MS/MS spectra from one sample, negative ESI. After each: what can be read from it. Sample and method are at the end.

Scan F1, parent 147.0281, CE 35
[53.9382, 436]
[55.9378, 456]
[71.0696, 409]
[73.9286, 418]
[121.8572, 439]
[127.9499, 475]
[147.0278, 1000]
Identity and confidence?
Reads as inorganic or metal-containing ion. Estimated probability 0.65. The spectrum may be mixed. RT = 1541 s

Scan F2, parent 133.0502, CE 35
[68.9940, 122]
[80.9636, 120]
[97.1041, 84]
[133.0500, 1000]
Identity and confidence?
Tentative composition C5H9O4-. RT = 1545 s

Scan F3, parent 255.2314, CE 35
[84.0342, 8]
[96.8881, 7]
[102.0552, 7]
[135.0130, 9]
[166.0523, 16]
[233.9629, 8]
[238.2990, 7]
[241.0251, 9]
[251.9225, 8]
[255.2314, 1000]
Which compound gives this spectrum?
Tentative composition C16H31O2-. RT = 1548 s

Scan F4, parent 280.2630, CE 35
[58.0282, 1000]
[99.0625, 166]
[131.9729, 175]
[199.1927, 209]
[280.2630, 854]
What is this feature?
Tentative composition C18H34NO-. RT = 1548 s

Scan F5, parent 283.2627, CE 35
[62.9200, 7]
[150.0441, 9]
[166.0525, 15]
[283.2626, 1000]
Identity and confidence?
Tentative composition C18H35O2-. RT = 1552 s

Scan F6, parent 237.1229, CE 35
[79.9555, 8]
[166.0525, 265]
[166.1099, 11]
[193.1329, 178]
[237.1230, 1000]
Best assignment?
Tentative composition C12H17N2O3-. This scan alone may not settle the call. RT = 1555 s

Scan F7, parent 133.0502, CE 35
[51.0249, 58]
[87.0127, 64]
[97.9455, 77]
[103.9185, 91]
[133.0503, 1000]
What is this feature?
The ion is C5H9O4-. RT = 1569 s

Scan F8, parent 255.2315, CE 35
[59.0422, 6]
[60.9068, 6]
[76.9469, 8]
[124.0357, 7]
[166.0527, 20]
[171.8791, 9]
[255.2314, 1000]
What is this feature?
Tentative composition C16H31O2-. RT = 1573 s

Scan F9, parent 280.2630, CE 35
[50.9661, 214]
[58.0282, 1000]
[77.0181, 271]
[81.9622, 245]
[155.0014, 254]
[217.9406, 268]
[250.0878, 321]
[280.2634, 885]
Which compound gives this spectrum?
The ion is C18H34NO-. This scan alone may not settle the call. Some main peaks are unassigned, so the spectrum may be mixed. RT = 1573 s

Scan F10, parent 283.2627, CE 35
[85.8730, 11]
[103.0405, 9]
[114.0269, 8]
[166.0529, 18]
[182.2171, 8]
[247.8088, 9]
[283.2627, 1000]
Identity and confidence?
Tentative composition C18H35O2-. RT = 1577 s

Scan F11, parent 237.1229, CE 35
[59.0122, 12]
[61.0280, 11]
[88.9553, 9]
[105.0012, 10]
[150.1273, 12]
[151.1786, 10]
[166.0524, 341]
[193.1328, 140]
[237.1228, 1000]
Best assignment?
Tentative composition C12H17N2O3-. RT = 1580 s

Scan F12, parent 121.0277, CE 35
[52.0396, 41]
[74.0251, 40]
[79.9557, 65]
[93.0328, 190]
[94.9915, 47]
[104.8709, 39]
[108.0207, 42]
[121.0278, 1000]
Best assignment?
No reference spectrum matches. No confident formula. Losses from the precursor: CO to 93.0328. Low-mass fragments fit 74.0251 C2H4NO2-. Possible markers: 74.0251 (glycinate). RT = 1591 s

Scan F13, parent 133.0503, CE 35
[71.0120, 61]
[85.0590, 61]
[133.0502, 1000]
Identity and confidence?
The ion is C5H9O4-. This scan alone may not settle the call. RT = 1594 s

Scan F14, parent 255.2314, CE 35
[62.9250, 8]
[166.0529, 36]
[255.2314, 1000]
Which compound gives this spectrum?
The ion is C16H31O2-. This scan alone may not settle the call. RT = 1597 s

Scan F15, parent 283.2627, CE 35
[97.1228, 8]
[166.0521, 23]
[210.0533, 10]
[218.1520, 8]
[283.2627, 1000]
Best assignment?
The ion is C18H35O2-. RT = 1600 s

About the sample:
Organism: Mus musculus
Acquired on: Thermo Q Exactive Orbitrap
Run details: material: fetal brain; time: embryonic day 12; treatment: 13C-glucose infusion of dam for 3 hours; genotype: wild type dam; health: normal pregnancy (euglycemic); chromatography: HILIC; SeQuant ZIC-HILIC (150 x 2.1mm,5um)
Study: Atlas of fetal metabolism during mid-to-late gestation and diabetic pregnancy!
